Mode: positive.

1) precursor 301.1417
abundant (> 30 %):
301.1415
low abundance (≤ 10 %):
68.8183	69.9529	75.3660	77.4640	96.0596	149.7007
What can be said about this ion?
Ion formula C16H22NaO4+; adduct and structure open. Another ion of the same compound would help confirm this.

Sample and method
Organism: Homo sapiens
Mass spectrometer: Thermo Q Exactive Orbitrap
Study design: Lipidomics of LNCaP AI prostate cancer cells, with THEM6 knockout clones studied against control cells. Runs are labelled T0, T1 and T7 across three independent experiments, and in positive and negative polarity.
Run details: strain: LNCaP AI; extract: butanol-methanol (1:1); method: positive polarity, reversed-phase C18; material: LNCaP AI cells; chromatography: Reversed phase; Acquity CSH C18 (100 x 2.1mm, 1.7um)
Study: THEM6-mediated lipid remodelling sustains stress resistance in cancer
